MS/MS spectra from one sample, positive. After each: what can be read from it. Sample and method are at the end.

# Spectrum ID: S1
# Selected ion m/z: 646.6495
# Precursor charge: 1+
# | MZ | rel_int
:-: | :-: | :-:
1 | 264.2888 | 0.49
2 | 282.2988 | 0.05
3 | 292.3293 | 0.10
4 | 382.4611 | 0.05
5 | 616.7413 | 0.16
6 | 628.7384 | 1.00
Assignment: Best ion formula, uncertain: C43H84NO2+. A better scan would help confirm this. Some main peaks are unassigned, so the spectrum may be mixed. Elutes at 66.6 min.

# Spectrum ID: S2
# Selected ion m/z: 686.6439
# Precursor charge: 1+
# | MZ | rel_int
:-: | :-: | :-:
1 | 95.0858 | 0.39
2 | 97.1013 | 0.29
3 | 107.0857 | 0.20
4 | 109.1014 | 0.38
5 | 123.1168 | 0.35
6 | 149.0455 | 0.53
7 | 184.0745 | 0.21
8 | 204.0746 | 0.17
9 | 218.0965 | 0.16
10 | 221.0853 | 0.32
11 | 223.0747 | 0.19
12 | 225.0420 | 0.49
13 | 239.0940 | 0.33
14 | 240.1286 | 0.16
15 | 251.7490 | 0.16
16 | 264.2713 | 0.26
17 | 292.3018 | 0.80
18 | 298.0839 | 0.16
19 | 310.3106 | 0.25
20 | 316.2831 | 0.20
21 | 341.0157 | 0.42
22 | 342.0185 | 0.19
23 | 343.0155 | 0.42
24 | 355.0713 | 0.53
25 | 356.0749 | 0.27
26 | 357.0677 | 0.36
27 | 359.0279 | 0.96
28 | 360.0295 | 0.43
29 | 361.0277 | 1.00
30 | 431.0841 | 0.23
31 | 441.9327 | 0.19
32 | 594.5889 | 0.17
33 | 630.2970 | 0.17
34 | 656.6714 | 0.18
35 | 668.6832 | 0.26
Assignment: Best ion formula, uncertain: C45H84NO3+. Elutes at 66.9 min.

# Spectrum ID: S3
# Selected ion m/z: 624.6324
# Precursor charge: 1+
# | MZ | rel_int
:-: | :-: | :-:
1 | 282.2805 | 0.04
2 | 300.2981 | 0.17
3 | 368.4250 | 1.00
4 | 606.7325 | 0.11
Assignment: Likely the lipid Cer 40:0;O2 (C40H81NO3, [M+H]+). A better scan would help confirm this. Elutes at 66.9 min.
Assigned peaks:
  282.2805 = C18H36NO+
  368.4250 = C25H54N+

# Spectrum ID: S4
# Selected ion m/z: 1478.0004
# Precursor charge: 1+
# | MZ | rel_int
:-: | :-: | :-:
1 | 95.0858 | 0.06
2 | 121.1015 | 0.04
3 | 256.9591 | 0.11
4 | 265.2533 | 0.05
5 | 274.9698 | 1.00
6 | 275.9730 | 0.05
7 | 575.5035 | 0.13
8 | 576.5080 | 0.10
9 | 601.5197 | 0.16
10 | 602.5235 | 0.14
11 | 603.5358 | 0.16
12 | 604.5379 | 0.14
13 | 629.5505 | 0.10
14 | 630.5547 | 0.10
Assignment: Tentatively the lipid CL 72:5 (C81H148O17P2, [M+Na]+). A better scan would help confirm this. Elutes at 67.0 min.
Assigned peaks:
  95.0858 = C7H11+
  121.1015 = C9H13+
  256.9591 = C3H8NaO8P2+
  265.2533 = C18H33O+
  274.9698 = C3H10NaO9P2+

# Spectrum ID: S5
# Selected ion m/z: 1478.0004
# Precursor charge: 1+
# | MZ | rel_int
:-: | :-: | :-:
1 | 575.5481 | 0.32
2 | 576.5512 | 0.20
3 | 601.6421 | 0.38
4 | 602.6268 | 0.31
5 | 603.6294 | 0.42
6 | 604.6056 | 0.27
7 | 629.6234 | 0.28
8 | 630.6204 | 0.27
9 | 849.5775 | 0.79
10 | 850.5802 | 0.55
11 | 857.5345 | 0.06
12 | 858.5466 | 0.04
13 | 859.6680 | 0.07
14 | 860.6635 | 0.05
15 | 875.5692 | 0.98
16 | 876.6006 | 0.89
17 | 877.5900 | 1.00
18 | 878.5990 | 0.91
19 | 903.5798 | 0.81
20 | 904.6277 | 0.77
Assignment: Best ion formula, uncertain: C81H148NaO17P2+. A better scan would help confirm this. Some main peaks are unassigned, so the spectrum may be mixed. Elutes at 67.0 min.

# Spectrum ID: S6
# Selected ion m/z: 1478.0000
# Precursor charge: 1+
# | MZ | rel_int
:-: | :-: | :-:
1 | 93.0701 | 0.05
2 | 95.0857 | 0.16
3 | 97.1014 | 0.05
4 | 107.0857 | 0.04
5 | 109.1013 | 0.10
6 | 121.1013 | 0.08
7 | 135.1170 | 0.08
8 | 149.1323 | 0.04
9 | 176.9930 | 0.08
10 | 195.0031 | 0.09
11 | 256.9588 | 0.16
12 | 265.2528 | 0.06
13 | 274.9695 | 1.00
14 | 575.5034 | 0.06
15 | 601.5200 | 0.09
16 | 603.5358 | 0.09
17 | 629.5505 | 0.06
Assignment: Tentatively the lipid CL 72:5 (C81H148O17P2, [M+Na]+). Elutes at 67.0 min.
Assigned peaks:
  93.0701 = C7H9+
  95.0857 = C7H11+
  97.1014 = C7H13+
  107.0857 = C8H11+
  109.1013 = C8H13+
  121.1013 = C9H13+
  135.1170 = C10H15+
  149.1323 = C11H17+
  176.9930 = C3H7NaO5P+
  195.0031 = C3H9NaO6P+
  256.9588 = C3H8NaO8P2+
  265.2528 = C18H33O+
  274.9695 = C3H10NaO9P2+

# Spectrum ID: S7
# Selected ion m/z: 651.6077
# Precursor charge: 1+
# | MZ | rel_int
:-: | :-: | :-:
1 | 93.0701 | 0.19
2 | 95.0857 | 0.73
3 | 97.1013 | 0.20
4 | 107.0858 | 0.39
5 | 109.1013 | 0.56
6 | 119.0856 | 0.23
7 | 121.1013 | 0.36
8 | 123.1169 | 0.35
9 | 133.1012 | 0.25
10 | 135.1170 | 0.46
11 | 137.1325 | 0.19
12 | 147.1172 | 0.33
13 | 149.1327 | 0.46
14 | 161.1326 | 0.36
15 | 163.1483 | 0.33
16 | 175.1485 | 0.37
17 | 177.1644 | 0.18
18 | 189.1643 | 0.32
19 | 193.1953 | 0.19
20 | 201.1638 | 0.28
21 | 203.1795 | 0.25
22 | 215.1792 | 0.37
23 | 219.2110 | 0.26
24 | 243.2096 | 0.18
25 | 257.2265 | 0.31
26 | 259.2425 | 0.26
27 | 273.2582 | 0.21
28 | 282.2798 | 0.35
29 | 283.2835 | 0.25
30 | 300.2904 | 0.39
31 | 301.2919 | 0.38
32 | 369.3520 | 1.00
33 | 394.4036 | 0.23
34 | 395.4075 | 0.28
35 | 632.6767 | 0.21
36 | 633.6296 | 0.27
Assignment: Ranked ion formulas (unconfirmed): C45H79O2+ (81% of fragment height). Top candidate: [M+H]+ of C45H78O2. Under C45H79O2+: main product ions: 369.3520 C27H45+, 273.2582 C20H33+, 259.2425 C19H31+, 257.2265 C19H29+, 219.2110 C16H27+, 215.1792 C16H23+, 203.1795 C15H23+, 201.1638 C15H21+, 193.1953 C14H25+, 189.1643 C14H21+, 177.1644 C13H21+, 175.1485 C13H19+, 163.1483 C12H19+, 161.1326 C12H17+, 149.1327 C11H17+, 147.1172 C11H15+, 137.1325 C10H17+, 135.1170 C10H15+, 133.1012 C10H13+, 123.1169 C9H15+, 121.1013 C9H13+, 119.0856 C9H11+, 109.1013 C8H13+, 107.0858 C8H11+, 97.1013 C7H13+, 95.0857 C7H11+, 93.0701 C7H9+. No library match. Elutes at 67.1 min.

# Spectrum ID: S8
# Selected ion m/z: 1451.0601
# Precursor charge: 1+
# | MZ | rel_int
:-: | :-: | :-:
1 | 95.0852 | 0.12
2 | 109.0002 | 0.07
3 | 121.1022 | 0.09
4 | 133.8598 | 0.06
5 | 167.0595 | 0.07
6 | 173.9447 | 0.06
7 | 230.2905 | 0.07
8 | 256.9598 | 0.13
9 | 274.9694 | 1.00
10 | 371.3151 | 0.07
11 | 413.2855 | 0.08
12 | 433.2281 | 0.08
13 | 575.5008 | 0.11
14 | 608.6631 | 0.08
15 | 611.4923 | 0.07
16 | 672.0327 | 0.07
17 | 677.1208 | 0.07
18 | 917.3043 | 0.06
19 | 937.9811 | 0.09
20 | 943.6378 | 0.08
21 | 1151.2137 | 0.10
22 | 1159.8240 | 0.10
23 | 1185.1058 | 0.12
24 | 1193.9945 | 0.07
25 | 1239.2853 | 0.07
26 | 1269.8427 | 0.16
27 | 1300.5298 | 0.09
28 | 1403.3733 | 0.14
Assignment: By mass alone: 121.1022 C9H13+, 95.0852 C7H11+. No confident formula. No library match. Elutes at 67.1 min.

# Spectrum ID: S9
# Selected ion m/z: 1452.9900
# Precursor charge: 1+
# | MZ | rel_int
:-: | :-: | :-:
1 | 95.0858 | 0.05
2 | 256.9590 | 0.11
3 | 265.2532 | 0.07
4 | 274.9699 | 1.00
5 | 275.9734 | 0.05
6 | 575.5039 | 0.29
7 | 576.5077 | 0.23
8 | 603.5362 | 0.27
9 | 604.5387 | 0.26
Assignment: Best ion formula, uncertain: C79H146NaO17P2+. What was isolated is the M+1 isotope of that ion. Elutes at 67.2 min.

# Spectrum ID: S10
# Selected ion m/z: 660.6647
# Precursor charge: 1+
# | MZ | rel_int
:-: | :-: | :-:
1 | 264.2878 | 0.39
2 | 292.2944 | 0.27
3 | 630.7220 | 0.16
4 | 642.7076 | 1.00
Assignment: Best ion formula, uncertain: C44H86NO2+. Some main peaks are unassigned, so the spectrum may be mixed. Elutes at 67.3 min.

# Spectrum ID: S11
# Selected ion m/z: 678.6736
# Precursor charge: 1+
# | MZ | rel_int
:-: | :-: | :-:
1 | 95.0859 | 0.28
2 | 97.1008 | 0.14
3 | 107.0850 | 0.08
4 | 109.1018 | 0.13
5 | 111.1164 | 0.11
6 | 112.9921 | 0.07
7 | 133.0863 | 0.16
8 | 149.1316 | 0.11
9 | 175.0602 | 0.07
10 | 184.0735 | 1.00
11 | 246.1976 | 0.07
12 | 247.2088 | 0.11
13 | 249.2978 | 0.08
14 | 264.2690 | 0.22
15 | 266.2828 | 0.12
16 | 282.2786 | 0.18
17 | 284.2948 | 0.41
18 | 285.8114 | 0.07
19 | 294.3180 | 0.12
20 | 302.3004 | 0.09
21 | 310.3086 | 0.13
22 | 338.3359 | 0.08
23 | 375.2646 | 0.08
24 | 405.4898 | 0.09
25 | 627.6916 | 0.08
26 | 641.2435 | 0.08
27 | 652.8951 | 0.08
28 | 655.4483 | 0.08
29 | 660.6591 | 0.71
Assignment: By mass alone: 133.0863 C6H13O3+, 111.1164 C8H15+, 109.1018 C8H13+, 107.0850 C8H11+, 97.1008 C7H13+, 95.0859 C7H11+. Commonly read as 133.0863 (polyethylene glycol unit), though other structures fit. No confident formula. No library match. Elutes at 67.3 min.

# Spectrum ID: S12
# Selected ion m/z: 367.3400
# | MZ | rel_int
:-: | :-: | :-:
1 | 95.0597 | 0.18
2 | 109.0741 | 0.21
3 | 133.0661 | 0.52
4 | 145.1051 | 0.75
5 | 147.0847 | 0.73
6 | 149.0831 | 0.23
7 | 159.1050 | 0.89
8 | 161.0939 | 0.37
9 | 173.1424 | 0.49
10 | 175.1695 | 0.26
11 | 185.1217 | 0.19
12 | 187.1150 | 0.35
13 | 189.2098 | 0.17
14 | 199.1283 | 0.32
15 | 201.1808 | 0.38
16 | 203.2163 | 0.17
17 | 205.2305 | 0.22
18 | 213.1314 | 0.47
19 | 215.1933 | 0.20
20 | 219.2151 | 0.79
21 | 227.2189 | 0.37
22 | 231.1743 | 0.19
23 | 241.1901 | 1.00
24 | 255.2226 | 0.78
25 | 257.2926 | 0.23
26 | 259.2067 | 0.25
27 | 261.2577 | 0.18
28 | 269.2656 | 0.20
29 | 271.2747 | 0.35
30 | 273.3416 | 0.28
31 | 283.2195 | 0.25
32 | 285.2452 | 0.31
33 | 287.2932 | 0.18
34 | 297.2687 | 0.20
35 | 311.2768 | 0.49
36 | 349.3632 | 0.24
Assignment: Neutral losses: C4H8 to 311.2768. By mass alone: 95.0597 C5H7N2+. No confident formula. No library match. Elutes at 67.4 min.

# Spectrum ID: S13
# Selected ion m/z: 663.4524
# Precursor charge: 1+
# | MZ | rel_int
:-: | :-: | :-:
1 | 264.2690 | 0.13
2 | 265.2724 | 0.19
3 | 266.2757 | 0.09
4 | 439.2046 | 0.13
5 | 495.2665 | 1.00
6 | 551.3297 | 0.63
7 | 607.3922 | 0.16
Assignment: [M+H]+ of C42H63O4P, probably Tris(2,4-di-tert-butylphenyl)phosphate, CC(C)(C)c1ccc(OP(=O)(Oc2ccc(C(C)(C)C)cc2C(C)(C)C)Oc2ccc(C(C)(C)C)cc2C(C)(C)C)c(C(C)(C)C)c1. Elutes at 67.4 min.
Structure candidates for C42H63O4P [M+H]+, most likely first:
  77% Tris(2,4-di-tert-butylphenyl)phosphate, CC(C)(C)c1ccc(OP(=O)(Oc2ccc(C(C)(C)C)cc2C(C)(C)C)Oc2ccc(C(C)(C)C)cc2C(C)(C)C)c(C(C)(C)C)c1
  4% tris(3,5-ditert-butylphenyl) phosphate, CC(C)(C)c1cc(OP(=O)(Oc2cc(C(C)(C)C)cc(C(C)(C)C)c2)Oc2cc(C(C)(C)C)cc(C(C)(C)C)c2)cc(C(C)(C)C)c1
  19% something else
Assigned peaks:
  439.2046 = C26H32O4P+
  495.2665 = C30H40O4P+
  551.3297 = C34H48O4P+
  607.3922 = C38H56O4P+ (C4H8 lost)

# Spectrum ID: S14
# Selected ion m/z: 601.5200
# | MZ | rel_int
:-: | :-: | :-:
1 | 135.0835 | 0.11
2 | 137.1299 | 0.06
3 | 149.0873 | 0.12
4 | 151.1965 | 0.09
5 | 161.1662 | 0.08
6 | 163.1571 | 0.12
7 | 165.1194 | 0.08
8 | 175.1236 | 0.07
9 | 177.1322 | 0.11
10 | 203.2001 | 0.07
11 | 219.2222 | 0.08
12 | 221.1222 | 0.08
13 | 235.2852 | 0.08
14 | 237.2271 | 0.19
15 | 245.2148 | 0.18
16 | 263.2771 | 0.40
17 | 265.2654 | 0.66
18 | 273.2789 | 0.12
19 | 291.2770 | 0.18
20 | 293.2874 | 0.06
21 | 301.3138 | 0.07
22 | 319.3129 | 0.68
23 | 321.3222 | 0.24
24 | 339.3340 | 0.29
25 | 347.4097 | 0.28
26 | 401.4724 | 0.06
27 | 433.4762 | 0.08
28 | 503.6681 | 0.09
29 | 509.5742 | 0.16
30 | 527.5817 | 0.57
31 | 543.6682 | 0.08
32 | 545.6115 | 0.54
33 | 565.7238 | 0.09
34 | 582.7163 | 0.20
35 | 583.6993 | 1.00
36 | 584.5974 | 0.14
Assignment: Best ion formula, uncertain: C39H69O4+. A better scan would help confirm this. Elutes at 67.5 min.

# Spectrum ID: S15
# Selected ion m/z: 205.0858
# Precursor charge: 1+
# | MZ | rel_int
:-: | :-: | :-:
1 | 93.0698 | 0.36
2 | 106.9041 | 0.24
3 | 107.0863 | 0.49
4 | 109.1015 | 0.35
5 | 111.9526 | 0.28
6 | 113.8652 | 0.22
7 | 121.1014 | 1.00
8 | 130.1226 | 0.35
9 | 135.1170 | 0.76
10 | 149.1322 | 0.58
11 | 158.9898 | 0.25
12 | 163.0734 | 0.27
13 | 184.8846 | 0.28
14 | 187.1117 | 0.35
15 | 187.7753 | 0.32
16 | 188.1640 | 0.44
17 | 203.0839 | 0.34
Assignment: Best ion formula, uncertain: C12H13O3+. This spectrum alone may not be enough to confirm it. Elutes at 67.5 min.

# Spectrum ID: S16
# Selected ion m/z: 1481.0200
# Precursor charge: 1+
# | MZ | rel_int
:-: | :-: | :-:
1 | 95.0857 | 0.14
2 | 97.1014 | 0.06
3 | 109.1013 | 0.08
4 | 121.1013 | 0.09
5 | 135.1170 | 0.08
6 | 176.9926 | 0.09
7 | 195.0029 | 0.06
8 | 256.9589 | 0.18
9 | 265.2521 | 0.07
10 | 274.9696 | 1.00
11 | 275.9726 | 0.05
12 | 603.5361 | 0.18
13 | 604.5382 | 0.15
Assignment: By mass alone: 135.1170 C10H15+, 121.1013 C9H13+, 109.1013 C8H13+, 97.1014 C7H13+, 95.0857 C7H11+. No confident formula. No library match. Elutes at 67.6 min.

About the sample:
Species: Homo sapiens
Mass spectrometer: LTQ Orbitrap Velos
Preparation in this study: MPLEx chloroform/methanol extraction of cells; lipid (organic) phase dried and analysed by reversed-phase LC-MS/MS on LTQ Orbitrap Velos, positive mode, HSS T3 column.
This injection: time: 0 h; method: lipidomics, positive mode, LC-MS/MS, LTQ Orbitrap Velos; treatment: mock infection; material: primary human airway epithelial cells; extract: MPLEx chloroform/methanol, lipid phase
Data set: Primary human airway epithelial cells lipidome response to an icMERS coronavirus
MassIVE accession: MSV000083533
